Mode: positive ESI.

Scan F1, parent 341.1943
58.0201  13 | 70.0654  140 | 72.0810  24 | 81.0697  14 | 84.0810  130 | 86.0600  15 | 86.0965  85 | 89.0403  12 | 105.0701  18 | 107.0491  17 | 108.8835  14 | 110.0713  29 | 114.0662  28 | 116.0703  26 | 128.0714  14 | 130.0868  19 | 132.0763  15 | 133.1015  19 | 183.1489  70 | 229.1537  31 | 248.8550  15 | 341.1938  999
By mass alone: 133.1015 C10H13+, 130.0868 C6H12NO2+, 128.0714 C6H10NO2+, 116.0703 C5H10NO2+, 114.0662 C4H8N3O+, 110.0713 C5H8N3+, 105.0701 C8H9+, 86.0965 C5H12N+, 86.0600 C4H8NO+, 84.0810 C5H10N+, 81.0697 C6H9+, 72.0810 C4H10N+, 70.0654 C4H8N+. Often a marker: 110.0713 (histidine immonium), 86.0965 (leucine or isoleucine immonium), 84.0810 (lysine or pipecolate immonium); isomers are possible. Eluted at 2.7 min.

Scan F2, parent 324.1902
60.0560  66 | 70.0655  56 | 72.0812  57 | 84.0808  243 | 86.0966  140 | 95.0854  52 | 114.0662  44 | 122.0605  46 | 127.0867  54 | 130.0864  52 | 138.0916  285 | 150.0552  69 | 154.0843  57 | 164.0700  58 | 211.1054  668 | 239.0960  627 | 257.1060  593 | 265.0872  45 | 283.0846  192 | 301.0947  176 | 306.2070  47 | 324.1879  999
C14H27N3NaO4+; most likely C14H27N3O4 as [M+Na]+. No structure assigned. Eluted at 2.8 min.

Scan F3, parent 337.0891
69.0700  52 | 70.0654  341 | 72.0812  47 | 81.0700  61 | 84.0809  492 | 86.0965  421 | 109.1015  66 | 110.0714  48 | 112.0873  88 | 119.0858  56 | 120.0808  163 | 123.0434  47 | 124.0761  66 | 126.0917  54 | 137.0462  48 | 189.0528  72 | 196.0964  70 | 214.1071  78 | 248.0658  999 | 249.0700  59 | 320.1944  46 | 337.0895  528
By mass alone: 126.0917 C7H12NO+, 124.0761 C7H10NO+, 120.0808 C8H10N+, 119.0858 C9H11+, 109.1015 C8H13+, 86.0965 C5H12N+, 84.0809 C5H10N+, 81.0700 C6H9+, 70.0654 C4H8N+, 69.0700 C5H9+. Often a marker: 120.0808 (phenylalanine immonium), 86.0965 (leucine or isoleucine immonium), 84.0809 (lysine or pipecolate immonium); isomers are possible. Eluted at 2.8 min.

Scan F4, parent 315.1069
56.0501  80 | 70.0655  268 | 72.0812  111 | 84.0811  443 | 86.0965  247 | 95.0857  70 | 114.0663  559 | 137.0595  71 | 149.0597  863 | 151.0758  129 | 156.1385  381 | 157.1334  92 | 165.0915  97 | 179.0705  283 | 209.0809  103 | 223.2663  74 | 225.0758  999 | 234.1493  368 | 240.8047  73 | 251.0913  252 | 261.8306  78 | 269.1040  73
Neutral losses: CH2O2 + H2O to 251.0913. By mass alone: 114.0663 C4H8N3O+, 95.0857 C7H11+, 86.0965 C5H12N+, 84.0811 C5H10N+, 72.0812 C4H10N+, 70.0655 C4H8N+, 56.0501 C3H6N+. Often a marker: 86.0965 (leucine or isoleucine immonium), 84.0811 (lysine or pipecolate immonium), 70.0655 (proline immonium); isomers are possible. Eluted at 2.8 min.

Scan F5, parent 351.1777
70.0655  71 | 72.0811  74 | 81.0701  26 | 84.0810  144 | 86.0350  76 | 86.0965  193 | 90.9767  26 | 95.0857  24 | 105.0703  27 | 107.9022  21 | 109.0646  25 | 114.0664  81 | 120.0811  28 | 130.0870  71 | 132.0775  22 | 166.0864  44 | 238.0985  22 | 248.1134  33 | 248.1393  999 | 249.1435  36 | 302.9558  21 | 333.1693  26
Ion formula probably C14H27N2O8+. This spectrum alone may not be enough to confirm it. Some main peaks are unassigned, so the spectrum may be mixed. Eluted at 2.8 min.

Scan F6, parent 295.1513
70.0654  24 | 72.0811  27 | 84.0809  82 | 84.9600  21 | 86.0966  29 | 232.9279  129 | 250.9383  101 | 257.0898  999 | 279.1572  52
Ion formula probably C14H24NaO5+. Another ion of the same compound would help confirm this. Some main peaks are unassigned, so the spectrum may be mixed. Eluted at 2.8 min.

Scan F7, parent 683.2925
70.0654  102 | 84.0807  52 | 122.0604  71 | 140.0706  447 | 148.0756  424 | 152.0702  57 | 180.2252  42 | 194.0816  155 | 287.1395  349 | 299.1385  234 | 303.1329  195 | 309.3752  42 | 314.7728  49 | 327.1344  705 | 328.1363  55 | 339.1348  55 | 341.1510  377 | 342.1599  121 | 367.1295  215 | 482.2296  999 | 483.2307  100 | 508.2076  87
By mass alone: 122.0604 C7H8NO+, 84.0807 C5H10N+, 70.0654 C4H8N+. Eluted at 2.8 min.

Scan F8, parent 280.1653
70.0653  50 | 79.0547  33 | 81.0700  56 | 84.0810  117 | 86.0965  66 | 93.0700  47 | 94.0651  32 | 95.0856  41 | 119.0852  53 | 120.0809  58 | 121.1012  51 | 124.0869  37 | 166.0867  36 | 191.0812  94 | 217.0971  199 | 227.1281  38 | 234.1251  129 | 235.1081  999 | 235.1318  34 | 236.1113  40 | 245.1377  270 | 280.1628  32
Ion formula probably C14H22N3O3+. Eluted at 2.9 min.
Annotated peaks: 70.0653 C4H8N+ | 81.0700 C6H9+ | 84.0810 C5H10N+ | 86.0965 C5H12N+ | 93.0700 C7H9+ | 95.0856 C7H11+ | 119.0852 C9H11+ | 120.0809 C8H10N+ | 121.1012 C9H13+ | 191.0812 C10H11N2O2+ (C4H11NO lost) | 217.0971 C12H13N2O2+ (C2H9NO lost) | 235.1081 C12H15N2O3+ (C2H7N lost) | 280.1628 precursor

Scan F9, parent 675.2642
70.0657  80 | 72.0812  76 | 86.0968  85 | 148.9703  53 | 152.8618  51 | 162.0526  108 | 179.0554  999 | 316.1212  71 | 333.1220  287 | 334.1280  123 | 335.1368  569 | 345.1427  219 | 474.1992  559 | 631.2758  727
Neutral losses: CO2 to 631.2758. By mass alone: 86.0968 C5H12N+, 72.0812 C4H10N+, 70.0657 C4H8N+. Eluted at 2.9 min.

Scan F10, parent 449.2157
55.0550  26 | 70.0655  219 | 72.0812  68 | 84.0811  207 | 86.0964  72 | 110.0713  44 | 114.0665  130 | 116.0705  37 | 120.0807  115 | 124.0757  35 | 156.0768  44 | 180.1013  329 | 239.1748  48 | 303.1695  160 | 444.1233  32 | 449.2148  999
By mass alone: 156.0768 C6H10N3O2+, 120.0807 C8H10N+, 116.0705 C5H10NO2+, 110.0713 C5H8N3+, 86.0964 C5H12N+, 84.0811 C5H10N+, 72.0812 C4H10N+, 70.0655 C4H8N+, 55.0550 C4H7+. Often a marker: 120.0807 (phenylalanine immonium), 86.0964 (leucine or isoleucine immonium), 84.0811 (lysine or pipecolate immonium); isomers are possible. Eluted at 2.9 min.

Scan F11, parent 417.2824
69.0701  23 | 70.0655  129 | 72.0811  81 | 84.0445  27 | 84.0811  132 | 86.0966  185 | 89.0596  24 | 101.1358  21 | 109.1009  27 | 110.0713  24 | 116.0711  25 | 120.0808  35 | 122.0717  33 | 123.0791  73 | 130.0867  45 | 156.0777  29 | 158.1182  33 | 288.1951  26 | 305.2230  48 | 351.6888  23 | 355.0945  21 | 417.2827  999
By mass alone: 158.1182 C8H16NO2+, 130.0867 C6H12NO2+, 120.0808 C8H10N+, 116.0711 C5H10NO2+, 110.0713 C5H8N3+, 109.1009 C8H13+, 89.0596 C4H9O2+, 86.0966 C5H12N+, 84.0811 C5H10N+, 84.0445 C4H6NO+, 72.0811 C4H10N+, 70.0655 C4H8N+, 69.0701 C5H9+. Often a marker: 120.0808 (phenylalanine immonium), 86.0966 (leucine or isoleucine immonium), 84.0811 (lysine or pipecolate immonium); isomers are possible. Candidate ion formulas, none certain: C18H37N6O5+ (88% of fragment height). Eluted at 2.9 min.

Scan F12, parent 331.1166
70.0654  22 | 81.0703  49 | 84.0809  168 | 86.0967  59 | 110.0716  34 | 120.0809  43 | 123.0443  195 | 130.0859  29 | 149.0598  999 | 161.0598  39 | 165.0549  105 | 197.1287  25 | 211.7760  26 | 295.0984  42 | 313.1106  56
By mass alone: 123.0443 C7H7O2+, 86.0967 C5H12N+, 84.0809 C5H10N+. Often a marker: 84.0809 (lysine or pipecolate immonium); isomers are possible. Eluted at 2.9 min.

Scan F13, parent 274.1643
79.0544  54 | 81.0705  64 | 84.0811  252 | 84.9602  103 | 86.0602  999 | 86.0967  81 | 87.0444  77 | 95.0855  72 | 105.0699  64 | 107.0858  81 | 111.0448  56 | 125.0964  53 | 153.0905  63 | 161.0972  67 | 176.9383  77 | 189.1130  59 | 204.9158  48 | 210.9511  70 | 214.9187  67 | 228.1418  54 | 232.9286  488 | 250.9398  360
By mass alone: 125.0964 C8H13O+, 111.0448 C6H7O2+, 107.0858 C8H11+, 105.0699 C8H9+, 95.0855 C7H11+, 87.0444 C4H7O2+, 86.0967 C5H12N+, 86.0602 C4H8NO+, 84.0811 C5H10N+, 81.0705 C6H9+, 79.0544 C6H7+. Often a marker: 84.0811 (lysine or pipecolate immonium); isomers are possible. Eluted at 2.9 min.

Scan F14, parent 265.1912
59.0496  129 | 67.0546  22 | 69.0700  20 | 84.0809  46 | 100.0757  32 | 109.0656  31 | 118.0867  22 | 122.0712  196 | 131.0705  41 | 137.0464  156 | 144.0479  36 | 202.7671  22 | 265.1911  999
Ion formula probably C15H25N2O2+. This scan alone may not settle the call. Eluted at 3.0 min.
Annotated peaks: 59.0496 C3H7O+ | 67.0546 C5H7+ | 69.0700 C5H9+ | 84.0809 C5H10N+ | 100.0757 C5H10NO+ | 109.0656 C7H9O+ | 118.0867 C5H12NO2+ | 137.0464 C7H7NO2+• | 265.1911 precursor

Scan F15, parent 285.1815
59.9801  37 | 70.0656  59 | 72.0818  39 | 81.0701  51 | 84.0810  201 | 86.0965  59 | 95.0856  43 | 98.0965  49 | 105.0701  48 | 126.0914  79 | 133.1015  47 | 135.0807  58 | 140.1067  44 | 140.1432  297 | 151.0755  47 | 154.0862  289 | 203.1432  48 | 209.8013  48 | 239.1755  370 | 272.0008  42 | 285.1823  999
Neutral losses: CH2O2 to 239.1755. Candidate ion formulas, none certain: C14H25N2O4+ (86% of fragment height). If right, neutral C14H24N2O4, [M+H]+. Assuming C14H25N2O4+: assigned ions: 239.1755 C13H23N2O2+, 154.0862 C8H12NO2+, 151.0755 C9H11O2+, 140.1432 C9H18N+, 140.1067 C8H14NO+, 135.0807 C9H11O+, 133.1015 C10H13+, 126.0914 C7H12NO+, 105.0701 C8H9+, 98.0965 C6H12N+, 95.0856 C7H11+, 86.0965 C5H12N+, 84.0810 C5H10N+, 81.0701 C6H9+, 72.0818 C4H10N+, 70.0656 C4H8N+. Eluted at 3.0 min.
